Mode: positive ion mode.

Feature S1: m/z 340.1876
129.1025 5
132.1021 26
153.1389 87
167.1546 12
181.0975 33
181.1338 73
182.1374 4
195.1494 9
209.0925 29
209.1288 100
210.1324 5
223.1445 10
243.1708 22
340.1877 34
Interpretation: Likely formula C16H25N3O5 ([M+H]+, ion C16H26N3O5+). (p = 0.77). Eluted at 2.3 min.
Peak assignments: m/z 132.1021 C6H14NO2+; m/z 153.1389 C9H17N2+; m/z 167.1546 C10H19N2+; m/z 181.0975 C9H13N2O2+; m/z 181.1338 C10H17N2O+; m/z 195.1494 C11H19N2O+; m/z 209.0925 C10H13N2O3+; m/z 209.1288 C11H17N2O2+; m/z 223.1445 C12H19N2O2+; m/z 243.1708 C12H23N2O3+ (loss of C4H3NO2); m/z 340.1877 C16H26N3O5+ precursor

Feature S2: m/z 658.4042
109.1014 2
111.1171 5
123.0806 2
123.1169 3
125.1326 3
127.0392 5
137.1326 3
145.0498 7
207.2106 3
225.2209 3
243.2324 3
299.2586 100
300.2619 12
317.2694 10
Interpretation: Best ion formula, uncertain: C30H60NO14+. Eluted at 6.9 min.
Peak assignments: m/z 111.1171 C8H15+; m/z 127.0392 C6H7O3+; m/z 145.0498 C6H9O4+; m/z 299.2586 C18H35O3+; m/z 317.2694 C18H37O4+

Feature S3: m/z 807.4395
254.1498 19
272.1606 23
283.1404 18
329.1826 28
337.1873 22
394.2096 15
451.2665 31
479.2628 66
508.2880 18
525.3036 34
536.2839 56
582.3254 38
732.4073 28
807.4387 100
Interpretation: Losses from the precursor: C2H5NO2 to 732.4073. No confident formula. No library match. Eluted at 2.3 min.

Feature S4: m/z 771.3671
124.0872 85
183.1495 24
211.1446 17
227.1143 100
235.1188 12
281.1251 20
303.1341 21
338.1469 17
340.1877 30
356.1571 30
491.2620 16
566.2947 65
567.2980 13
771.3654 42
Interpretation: Fragments with one fitting formula: 124.0872 C6H10N3+. No confident formula. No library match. Eluted at 2.6 min.

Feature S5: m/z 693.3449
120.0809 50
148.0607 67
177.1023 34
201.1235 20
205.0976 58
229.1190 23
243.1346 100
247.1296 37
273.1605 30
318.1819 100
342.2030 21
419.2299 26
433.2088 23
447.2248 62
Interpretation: Fragments with one fitting formula: 148.0607 C5H10NO4+, 120.0809 C8H10N+. Tentative formulas, best first: C31H53N2O15+ 0.14. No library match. Eluted at 3.0 min.

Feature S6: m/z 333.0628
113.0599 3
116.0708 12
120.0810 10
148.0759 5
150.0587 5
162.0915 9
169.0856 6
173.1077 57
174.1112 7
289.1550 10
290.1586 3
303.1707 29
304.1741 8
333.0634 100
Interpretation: [M+Na]+ of C12H14N4O4S, probably Sulfadimethoxine, COc1cc(NS(=O)(=O)c2ccc(N)cc2)nc(OC)n1. Class: Benzene and substituted derivatives. This ion alone may not settle the call. (p = 0.74). Eluted at 3.8 min.
Peak assignments: m/z 113.0599 C6H9O2+; m/z 116.0708 C5H10NO2+; m/z 120.0810 C8H10N+; m/z 148.0759 C9H10NO+; m/z 162.0915 C10H12NO+; m/z 169.0856 C9H13O3+; m/z 173.1077 C11H13N2+; m/z 333.0634 C12H14N4NaO4S+ precursor

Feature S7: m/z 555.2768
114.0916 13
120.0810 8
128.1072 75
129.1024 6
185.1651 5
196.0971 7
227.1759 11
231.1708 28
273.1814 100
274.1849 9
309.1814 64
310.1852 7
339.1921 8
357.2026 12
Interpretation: Losses from the precursor: C12H20O10 to 231.1708. Fragments with one fitting formula: 128.1072 C7H14NO+, 120.0810 C8H10N+, 114.0916 C6H12NO+. No confident formula. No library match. Eluted at 2.6 min.

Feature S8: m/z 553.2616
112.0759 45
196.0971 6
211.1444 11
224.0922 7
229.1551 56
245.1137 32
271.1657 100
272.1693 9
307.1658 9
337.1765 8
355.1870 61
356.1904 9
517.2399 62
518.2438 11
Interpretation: Losses from the precursor: 2 H2O to 517.2399, C12H20O10 to 229.1551. Fragments with one fitting formula: 112.0759 C6H10NO+. No confident formula. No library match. Eluted at 2.4 min.

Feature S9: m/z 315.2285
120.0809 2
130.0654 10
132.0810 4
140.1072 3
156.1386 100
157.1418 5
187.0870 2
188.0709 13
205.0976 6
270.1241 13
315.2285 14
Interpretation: Fragments with one fitting formula: 156.1386 C9H18NO+. Tentative formulas, best first: C16H31N2O4+ 0.23. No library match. Eluted at 2.8 min.

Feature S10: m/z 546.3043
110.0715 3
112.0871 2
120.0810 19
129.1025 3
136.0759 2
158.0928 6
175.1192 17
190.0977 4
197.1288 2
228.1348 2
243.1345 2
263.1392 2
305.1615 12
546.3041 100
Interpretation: Tentative formulas, best first: C23H41FN7O7+ 0.66. The first would be C23H40FN7O7 as [M+H]+. Assuming C23H41FN7O7+: peaks explained: 263.1392 C14H19N2O3+, 197.1288 C10H17N2O2+, 190.0977 C10H12N3O+, 175.1192 C6H15N4O2+, 158.0928 C6H12N3O2+, 136.0759 C8H10NO+, 120.0810 C8H10N+, 112.0871 C5H10N3+, 110.0715 C5H8N3+. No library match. Eluted at 3.0 min.

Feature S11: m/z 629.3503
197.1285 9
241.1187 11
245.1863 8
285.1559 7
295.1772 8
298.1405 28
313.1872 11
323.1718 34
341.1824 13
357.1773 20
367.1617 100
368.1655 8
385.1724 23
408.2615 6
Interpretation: Best ion formula, uncertain: C28H49N6O10+. (p = 0.65). Eluted at 3.5 min.
Peak assignments: m/z 197.1285 C10H17N2O2+; m/z 241.1187 C11H17N2O4+; m/z 245.1863 C12H25N2O3+; m/z 295.1772 C14H23N4O3+; m/z 298.1405 C13H20N3O5+; m/z 385.1724 C16H25N4O7+

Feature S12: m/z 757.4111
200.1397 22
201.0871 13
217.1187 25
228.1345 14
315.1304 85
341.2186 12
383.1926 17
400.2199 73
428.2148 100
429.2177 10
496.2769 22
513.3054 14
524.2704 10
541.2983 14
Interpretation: No confident formula. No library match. Eluted at 2.7 min.

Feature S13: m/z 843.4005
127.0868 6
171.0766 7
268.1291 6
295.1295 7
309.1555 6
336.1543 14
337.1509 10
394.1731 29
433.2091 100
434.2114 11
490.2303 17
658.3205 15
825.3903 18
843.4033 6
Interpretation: Losses from the precursor: H2O to 825.3903. Fragments with one fitting formula: 171.0766 C7H11N2O3+, 127.0868 C6H11N2O+. No confident formula. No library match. Eluted at 2.5 min.

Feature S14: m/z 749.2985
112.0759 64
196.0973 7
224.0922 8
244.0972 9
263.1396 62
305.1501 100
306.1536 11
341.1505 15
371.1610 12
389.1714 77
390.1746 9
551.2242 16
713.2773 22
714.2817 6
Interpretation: Losses from the precursor: 2 H2O to 713.2773. Fragments with one fitting formula: 112.0759 C6H10NO+. No confident formula. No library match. Eluted at 2.7 min.

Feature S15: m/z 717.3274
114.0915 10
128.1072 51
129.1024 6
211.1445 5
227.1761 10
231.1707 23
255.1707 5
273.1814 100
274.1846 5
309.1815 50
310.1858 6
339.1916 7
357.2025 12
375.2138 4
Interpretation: Fragments with one fitting formula: 128.1072 C7H14NO+, 114.0915 C6H12NO+. Tentative formulas, best first: C29H53N2O18+ 0.16. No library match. Eluted at 2.6 min.

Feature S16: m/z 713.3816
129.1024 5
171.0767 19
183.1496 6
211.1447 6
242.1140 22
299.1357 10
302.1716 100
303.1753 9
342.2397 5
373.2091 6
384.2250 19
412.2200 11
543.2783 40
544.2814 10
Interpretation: Best ion formula, uncertain: C34H54N6NaO9+. This ion alone may not settle the call. (p = 0.84). Eluted at 2.8 min.
Peak assignments: m/z 171.0767 C7H11N2O3+; m/z 183.1496 C10H19N2O+; m/z 211.1447 C11H19N2O2+; m/z 242.1140 C10H16N3O4+; m/z 299.1357 C12H19N4O5+; m/z 302.1716 C13H24N3O5+

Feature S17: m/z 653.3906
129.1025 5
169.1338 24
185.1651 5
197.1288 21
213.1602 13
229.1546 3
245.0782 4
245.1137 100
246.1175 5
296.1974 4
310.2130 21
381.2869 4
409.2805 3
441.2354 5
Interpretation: [M+H]+ of C31H52N6O9; a weak lead is CC(C)CC(NC(=O)C(N)C(C)C)C(=O)N1CCCC1C(=O)NC(C(=O)N1CCCC1C(=O)NC(CCC(=O)O)C(=O)O)C(C)C or something close to it. (p = 0.57). Eluted at 2.7 min.
Structure candidates for C31H52N6O9 [M+H]+, most likely first: CC(C)CC(NC(=O)C(N)C(C)C)C(=O)N1CCCC1C(=O)NC(C(=O)N1CCCC1C(=O)NC(CCC(=O)O)C(=O)O)C(C)C 0.57; not listed 0.43
Peak assignments: m/z 169.1338 C9H17N2O+; m/z 185.1651 C10H21N2O+; m/z 197.1288 C10H17N2O2+; m/z 213.1602 C11H21N2O2+; m/z 245.1137 C10H17N2O5+; m/z 310.2130 C16H28N3O3+; m/z 441.2354 C20H33N4O7+

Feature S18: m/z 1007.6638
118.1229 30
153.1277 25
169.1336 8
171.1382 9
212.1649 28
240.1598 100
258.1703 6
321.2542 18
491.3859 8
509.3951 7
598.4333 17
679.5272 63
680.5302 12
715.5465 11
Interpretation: [M+H]+ of C51H94N2O17; a weak lead is CCCCCCCC(CC(=O)NC(CO)C(=O)NC(CO)CC(C)C)OC(=O)CC(CCCCCCC)OC(=O)CC(CCCCCCC)OC1OC(C)C(O)C(OC2OC(C)C(O)C(O)C2O)C1O or something close to it. Class: Fatty Acyls. (p = 0.52). Eluted at 8.3 min.
Structure candidates for C51H94N2O17 [M+H]+, most likely first: CCCCCCCC(CC(=O)NC(CO)C(=O)NC(CO)CC(C)C)OC(=O)CC(CCCCCCC)OC(=O)CC(CCCCCCC)OC1OC(C)C(O)C(OC2OC(C)C(O)C(O)C2O)C1O 0.19; not listed 0.81
Peak assignments: m/z 118.1229 C6H16NO+; m/z 153.1277 C10H17O+; m/z 169.1336 C9H17N2O+; m/z 171.1382 C10H19O2+; m/z 212.1649 C12H22NO2+; m/z 240.1598 C13H22NO3+; m/z 258.1703 C13H24NO4+; m/z 321.2542 C19H33N2O2+; m/z 491.3859 C29H51N2O4+; m/z 509.3951 C29H53N2O5+; m/z 598.4333 C33H60NO8+; m/z 679.5272 C39H71N2O7+; m/z 715.5465 C39H75N2O9+

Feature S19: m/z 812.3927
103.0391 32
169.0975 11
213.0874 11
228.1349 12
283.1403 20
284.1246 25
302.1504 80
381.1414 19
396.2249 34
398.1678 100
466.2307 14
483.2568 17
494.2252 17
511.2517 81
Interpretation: Likely formula C38H53N9O11 ([M+H]+, ion C38H54N9O11+). (p = 0.77). Eluted at 3.5 min.
Peak assignments: m/z 103.0391 C4H7O3+; m/z 169.0975 C8H13N2O2+; m/z 213.0874 C9H13N2O4+; m/z 228.1349 C10H18N3O3+; m/z 284.1246 C12H18N3O5+; m/z 302.1504 C16H20N3O3+; m/z 511.2517 C22H35N6O8+

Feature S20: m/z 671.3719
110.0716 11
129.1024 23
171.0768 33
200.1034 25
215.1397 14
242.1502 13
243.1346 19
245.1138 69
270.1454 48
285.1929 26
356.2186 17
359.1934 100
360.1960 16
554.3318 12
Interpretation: Fragments with one fitting formula: 171.0768 C7H11N2O3+, 110.0716 C5H8N3+. No confident formula. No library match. Eluted at 2.4 min.

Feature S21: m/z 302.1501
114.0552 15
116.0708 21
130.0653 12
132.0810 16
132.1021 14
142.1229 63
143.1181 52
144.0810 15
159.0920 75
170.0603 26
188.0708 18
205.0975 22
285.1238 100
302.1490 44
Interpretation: [M+H]+ of C16H19N3O3; a weak lead is trp-pro, NC(Cc1c[nH]c2ccccc12)C(=O)N1CCCC1C(=O)O or something close to it. Class: Carboxylic acids and derivatives. (p = 0.68). Eluted at 2.3 min.
Structure candidates for C16H19N3O3 [M+H]+, most likely first: trp-pro, NC(Cc1c[nH]c2ccccc12)C(=O)N1CCCC1C(=O)O 0.68; not listed 0.32
Peak assignments: m/z 114.0552 C5H8NO2+; m/z 116.0708 C5H10NO2+; m/z 130.0653 C9H8N+; m/z 132.0810 C9H10N+; m/z 132.1021 C6H14NO2+; m/z 142.1229 C8H16NO+; m/z 143.1181 C7H15N2O+; m/z 144.0810 C10H10N+; m/z 159.0920 C10H11N2+; m/z 170.0603 C11H8NO+; m/z 188.0708 C11H10NO2+; m/z 205.0975 C11H13N2O2+ (loss of C5H7NO); m/z 285.1238 C16H17N2O3+ (loss of NH3); m/z 302.1490 C16H20N3O3+ precursor

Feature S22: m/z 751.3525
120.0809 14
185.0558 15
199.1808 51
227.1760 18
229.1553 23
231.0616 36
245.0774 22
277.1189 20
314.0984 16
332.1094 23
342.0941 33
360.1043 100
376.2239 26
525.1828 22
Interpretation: Likely formula C34H50N6O13 ([M+H]+, ion C34H51N6O13+). Class: Carboxylic acids and derivatives. (p = 0.89). Eluted at 3.0 min.
Peak assignments: m/z 120.0809 C8H10N+; m/z 185.0558 C7H9N2O4+; m/z 199.1808 C11H23N2O+; m/z 227.1760 C12H23N2O2+; m/z 229.1553 C11H21N2O3+; m/z 231.0616 C8H11N2O6+; m/z 245.0774 C9H13N2O6+; m/z 277.1189 C14H17N2O4+; m/z 314.0984 C12H16N3O7+; m/z 332.1094 C12H18N3O8+; m/z 342.0941 C13H16N3O8+; m/z 360.1043 C13H18N3O9+; m/z 376.2239 C20H30N3O4+; m/z 525.1828 C22H29N4O11+

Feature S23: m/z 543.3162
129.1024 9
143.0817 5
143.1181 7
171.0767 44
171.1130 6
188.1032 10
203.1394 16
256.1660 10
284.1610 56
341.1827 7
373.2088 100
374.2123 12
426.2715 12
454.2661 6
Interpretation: Likely formula C24H42N6O8 ([M+H]+, ion C24H43N6O8+). (p = 0.88). Eluted at 2.6 min.
Peak assignments: m/z 143.0817 C6H11N2O2+; m/z 143.1181 C7H15N2O+; m/z 171.0767 C7H11N2O3+; m/z 171.1130 C8H15N2O2+; m/z 188.1032 C7H14N3O3+; m/z 203.1394 C9H19N2O3+; m/z 256.1660 C12H22N3O3+; m/z 284.1610 C13H22N3O4+; m/z 341.1827 C15H25N4O5+; m/z 373.2088 C16H29N4O6+; m/z 426.2715 C20H36N5O5+; m/z 454.2661 C21H36N5O6+ (loss of C3H7NO2)

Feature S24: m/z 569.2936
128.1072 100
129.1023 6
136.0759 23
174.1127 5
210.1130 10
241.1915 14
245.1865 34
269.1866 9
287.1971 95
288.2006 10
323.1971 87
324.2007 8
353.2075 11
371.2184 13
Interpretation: Fragments with one fitting formula: 174.1127 C8H16NO3+, 136.0759 C8H10NO+, 128.1072 C7H14NO+. No confident formula. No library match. Eluted at 3.1 min.

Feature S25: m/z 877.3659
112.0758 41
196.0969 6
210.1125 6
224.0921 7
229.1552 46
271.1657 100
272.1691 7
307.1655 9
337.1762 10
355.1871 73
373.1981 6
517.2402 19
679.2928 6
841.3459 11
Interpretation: Losses from the precursor: 2 H2O to 841.3459. Fragments with one fitting formula: 112.0758 C6H10NO+. No confident formula. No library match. Eluted at 2.4 min.

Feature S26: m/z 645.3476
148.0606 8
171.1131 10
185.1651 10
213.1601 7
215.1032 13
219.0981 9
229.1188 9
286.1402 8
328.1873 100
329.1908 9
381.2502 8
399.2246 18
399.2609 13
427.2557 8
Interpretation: Fragments with one fitting formula: 171.1131 C8H15N2O2+, 148.0606 C5H10NO4+. No confident formula. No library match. Eluted at 2.5 min.

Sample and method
Organism: Bacillus sp. BK450
Mass spectrometer: Q Exactive
This injection: material: culture supernatant; strain: Bacillus sp. BK450; extract: methanol-water (1:1); medium: R2A; method: C18 reverse phase, positive mode, Q Exactive
Data set: Populus trees 153 microbial isolates
Repository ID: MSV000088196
